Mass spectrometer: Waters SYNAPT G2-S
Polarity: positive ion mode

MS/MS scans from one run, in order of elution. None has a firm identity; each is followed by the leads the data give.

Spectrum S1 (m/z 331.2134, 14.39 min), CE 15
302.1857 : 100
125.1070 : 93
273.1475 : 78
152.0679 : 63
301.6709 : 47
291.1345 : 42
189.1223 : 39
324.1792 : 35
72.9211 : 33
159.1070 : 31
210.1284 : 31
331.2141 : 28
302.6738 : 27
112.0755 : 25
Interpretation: No confident formula. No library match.

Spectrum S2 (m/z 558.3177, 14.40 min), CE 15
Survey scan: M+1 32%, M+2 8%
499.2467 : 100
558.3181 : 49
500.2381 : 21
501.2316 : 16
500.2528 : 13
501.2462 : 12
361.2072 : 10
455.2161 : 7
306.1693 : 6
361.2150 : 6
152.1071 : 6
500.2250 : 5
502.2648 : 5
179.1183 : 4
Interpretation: Losses from the precursor: C3H9N to 499.2467. Tentative formulas, best first: C28H49NO8P+, score 0.26. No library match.

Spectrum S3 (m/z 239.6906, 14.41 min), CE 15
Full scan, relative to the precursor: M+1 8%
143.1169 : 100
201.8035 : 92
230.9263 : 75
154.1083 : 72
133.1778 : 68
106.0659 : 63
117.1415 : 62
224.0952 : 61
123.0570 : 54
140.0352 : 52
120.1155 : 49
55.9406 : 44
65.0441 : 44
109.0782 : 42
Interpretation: No confident formula. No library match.

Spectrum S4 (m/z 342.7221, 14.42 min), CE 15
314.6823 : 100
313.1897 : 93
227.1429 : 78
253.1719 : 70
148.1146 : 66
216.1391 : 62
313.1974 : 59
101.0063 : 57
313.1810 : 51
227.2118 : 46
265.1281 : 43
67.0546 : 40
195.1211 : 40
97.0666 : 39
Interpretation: By mass alone: 67.0546 C5H7+. No confident formula. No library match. The spectrum may be mixed.

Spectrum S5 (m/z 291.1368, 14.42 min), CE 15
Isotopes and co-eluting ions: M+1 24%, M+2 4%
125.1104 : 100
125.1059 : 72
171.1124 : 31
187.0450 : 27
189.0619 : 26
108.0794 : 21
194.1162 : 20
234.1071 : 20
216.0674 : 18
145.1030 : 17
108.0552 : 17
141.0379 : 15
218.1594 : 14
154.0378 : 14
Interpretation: No confident formula. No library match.

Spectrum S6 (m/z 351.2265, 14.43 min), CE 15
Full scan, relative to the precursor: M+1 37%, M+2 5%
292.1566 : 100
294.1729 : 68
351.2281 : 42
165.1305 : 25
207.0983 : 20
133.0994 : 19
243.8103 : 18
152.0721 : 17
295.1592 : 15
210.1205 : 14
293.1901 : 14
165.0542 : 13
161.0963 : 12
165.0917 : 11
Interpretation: Tentative formulas, best first: C19H31N2O4+, score 0.33. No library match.

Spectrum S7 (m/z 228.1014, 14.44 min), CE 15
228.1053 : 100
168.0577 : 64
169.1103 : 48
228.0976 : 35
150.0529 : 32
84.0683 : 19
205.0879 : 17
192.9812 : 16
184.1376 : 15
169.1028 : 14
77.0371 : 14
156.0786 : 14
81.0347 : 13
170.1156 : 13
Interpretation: Losses from the precursor: C6H6 to 150.0529. By mass alone: 81.0347 C5H5O+. No confident formula. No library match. The spectrum may be mixed.

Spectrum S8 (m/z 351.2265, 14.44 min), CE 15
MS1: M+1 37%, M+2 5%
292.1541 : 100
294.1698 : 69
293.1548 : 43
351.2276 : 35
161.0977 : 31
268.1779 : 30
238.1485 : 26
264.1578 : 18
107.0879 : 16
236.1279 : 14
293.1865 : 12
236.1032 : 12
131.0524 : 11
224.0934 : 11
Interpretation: Losses from the precursor: C3H9N to 292.1541. No confident formula. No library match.

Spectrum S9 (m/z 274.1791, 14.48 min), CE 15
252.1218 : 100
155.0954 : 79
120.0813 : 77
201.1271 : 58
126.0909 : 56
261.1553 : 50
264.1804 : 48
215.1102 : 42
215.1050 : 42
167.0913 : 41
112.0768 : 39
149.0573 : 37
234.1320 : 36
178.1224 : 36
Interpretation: Losses from the precursor: C3H9N to 215.1050. By mass alone: 112.0768 C6H10NO+. No confident formula. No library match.

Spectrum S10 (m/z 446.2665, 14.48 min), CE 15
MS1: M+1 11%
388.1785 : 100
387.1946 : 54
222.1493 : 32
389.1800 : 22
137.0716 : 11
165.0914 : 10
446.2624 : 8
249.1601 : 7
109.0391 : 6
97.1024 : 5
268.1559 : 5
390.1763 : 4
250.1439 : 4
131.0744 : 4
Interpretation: Losses from the precursor: C3H9N to 387.1946. By mass alone: 97.1024 C7H13+. No confident formula. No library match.

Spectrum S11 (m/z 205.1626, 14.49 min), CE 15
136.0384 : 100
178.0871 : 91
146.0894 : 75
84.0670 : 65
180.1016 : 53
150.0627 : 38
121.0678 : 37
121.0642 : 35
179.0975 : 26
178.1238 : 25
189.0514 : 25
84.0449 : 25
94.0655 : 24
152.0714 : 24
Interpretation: Losses from the precursor: C3H9N to 146.0894. No confident formula. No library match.

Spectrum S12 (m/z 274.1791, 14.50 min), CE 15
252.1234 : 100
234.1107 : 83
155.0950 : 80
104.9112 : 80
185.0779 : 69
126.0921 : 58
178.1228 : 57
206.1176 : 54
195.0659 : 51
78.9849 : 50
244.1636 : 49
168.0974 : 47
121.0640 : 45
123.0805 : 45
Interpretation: Losses from the precursor: C5H8 to 206.1176. No confident formula. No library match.

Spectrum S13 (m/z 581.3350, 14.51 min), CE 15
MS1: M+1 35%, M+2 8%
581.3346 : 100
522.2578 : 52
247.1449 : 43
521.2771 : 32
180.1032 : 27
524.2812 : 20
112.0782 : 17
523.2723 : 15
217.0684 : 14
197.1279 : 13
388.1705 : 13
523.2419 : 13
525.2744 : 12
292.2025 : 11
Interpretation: Losses from the precursor: C4H8 to 525.2744, C3H9N to 522.2578. No confident formula. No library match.

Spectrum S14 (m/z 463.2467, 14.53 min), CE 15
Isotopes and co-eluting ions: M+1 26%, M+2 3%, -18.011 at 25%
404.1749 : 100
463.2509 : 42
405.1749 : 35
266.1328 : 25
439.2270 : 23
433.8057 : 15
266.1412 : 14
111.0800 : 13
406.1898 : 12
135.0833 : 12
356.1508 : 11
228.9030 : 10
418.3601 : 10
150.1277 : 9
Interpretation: Losses from the precursor: C3H9N to 404.1749. By mass alone: 150.1277 C10H16N+. No confident formula. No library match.

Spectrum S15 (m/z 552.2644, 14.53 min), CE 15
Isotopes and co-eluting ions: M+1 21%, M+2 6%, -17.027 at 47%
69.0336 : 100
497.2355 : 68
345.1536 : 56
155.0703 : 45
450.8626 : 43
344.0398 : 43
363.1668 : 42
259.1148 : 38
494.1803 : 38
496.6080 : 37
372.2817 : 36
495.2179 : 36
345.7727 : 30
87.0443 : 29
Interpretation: By mass alone: 87.0443 C4H7O2+. No confident formula. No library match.

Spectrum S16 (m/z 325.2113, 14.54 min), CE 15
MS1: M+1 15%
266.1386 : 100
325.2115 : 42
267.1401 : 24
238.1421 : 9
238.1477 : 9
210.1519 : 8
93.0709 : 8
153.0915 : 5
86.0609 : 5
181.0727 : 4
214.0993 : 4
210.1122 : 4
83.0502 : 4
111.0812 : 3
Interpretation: Losses from the precursor: C3H9N to 266.1386. By mass alone: 93.0709 C7H9+. Tentative formulas, best first: C17H29N2O4+, score 0.43. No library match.

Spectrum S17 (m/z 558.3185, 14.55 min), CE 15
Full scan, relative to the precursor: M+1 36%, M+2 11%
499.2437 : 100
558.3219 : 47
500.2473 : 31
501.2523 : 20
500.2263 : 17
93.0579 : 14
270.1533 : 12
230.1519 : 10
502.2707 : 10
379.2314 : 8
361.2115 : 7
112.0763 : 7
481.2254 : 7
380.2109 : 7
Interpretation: Losses from the precursor: C3H9N to 499.2437. Tentative formulas, best first: C28H49NO8P+, score 0.17. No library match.

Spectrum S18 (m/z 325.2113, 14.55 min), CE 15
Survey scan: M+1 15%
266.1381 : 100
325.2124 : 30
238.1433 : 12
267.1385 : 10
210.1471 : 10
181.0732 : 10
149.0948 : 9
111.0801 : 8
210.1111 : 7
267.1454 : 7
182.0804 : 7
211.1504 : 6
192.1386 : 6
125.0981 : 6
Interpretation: Losses from the precursor: C3H9N to 266.1381. Tentative formulas, best first: C17H29N2O4+, score 0.24. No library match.

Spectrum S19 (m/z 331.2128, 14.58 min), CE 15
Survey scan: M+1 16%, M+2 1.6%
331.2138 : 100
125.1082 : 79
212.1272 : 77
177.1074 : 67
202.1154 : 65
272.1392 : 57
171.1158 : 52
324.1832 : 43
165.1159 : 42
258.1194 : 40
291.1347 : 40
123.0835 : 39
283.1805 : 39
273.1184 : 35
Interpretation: Losses from the precursor: C3H9N to 272.1392. By mass alone: 125.1082 C7H13N2+. No confident formula. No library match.

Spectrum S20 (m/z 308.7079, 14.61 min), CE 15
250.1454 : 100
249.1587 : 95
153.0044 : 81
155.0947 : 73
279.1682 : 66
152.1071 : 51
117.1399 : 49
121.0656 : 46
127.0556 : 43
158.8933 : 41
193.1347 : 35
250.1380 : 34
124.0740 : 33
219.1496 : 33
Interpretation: No confident formula. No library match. The spectrum may be mixed.

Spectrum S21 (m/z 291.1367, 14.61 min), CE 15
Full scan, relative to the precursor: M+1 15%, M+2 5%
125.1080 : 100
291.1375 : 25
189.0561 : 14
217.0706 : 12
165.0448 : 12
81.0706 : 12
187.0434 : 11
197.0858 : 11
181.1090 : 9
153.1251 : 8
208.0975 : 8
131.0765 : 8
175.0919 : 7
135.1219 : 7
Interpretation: By mass alone: 125.1080 C7H13N2+, 81.0706 C6H9+. Tentative formulas, best first: C12H23N2O4S+, score 0.11. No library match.

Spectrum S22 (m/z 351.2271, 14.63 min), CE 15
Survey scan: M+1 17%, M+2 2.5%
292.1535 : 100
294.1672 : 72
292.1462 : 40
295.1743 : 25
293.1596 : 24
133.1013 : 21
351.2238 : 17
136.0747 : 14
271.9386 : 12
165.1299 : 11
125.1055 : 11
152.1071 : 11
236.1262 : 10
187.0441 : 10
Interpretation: Losses from the precursor: C3H9N to 292.1535. No confident formula. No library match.

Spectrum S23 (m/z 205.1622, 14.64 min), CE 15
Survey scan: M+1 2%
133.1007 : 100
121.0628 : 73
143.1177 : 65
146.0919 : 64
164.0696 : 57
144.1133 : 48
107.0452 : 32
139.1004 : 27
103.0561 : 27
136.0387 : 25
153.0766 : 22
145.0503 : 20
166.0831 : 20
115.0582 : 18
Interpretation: No confident formula. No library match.

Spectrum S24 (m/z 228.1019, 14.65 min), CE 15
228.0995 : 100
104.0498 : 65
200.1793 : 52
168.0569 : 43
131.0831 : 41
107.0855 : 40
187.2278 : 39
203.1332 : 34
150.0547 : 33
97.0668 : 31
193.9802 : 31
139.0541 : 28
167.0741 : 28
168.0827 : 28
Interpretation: Losses from the precursor: C6H6 to 150.0547. No confident formula. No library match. The spectrum may be mixed.

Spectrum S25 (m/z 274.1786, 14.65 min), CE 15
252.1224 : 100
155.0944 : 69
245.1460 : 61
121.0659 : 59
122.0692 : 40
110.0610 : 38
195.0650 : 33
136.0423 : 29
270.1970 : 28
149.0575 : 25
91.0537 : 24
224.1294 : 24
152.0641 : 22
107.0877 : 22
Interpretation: No confident formula. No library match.

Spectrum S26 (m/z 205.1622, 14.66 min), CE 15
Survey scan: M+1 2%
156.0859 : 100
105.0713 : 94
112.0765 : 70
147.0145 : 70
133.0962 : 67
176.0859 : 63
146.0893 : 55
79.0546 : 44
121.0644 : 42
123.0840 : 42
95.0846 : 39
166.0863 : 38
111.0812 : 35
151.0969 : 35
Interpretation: Losses from the precursor: C3H9N to 146.0893. No confident formula. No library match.

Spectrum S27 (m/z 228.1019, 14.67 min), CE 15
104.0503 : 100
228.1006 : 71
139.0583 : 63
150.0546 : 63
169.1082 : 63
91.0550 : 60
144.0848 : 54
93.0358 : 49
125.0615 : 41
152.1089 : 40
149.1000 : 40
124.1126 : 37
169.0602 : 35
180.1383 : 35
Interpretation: Losses from the precursor: C6H6 to 150.0546. By mass alone: 124.1126 C8H14N+. No confident formula. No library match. The spectrum may be mixed.

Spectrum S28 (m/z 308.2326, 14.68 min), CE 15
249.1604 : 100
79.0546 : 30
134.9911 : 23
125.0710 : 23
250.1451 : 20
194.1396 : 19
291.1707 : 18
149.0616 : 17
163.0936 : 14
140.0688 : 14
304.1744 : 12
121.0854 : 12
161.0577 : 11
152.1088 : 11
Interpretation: Losses from the precursor: C3H9N to 249.1604. By mass alone: 79.0546 C6H7+. Tentative formulas, best first: C17H30N3O2+, score 0.15. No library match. The spectrum may be mixed.

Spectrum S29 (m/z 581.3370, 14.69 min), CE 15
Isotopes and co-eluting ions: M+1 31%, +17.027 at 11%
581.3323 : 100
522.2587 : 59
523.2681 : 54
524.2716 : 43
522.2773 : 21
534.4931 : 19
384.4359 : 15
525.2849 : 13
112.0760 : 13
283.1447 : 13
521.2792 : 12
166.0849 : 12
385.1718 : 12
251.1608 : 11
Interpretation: Losses from the precursor: C3H9N to 522.2587. No confident formula. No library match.
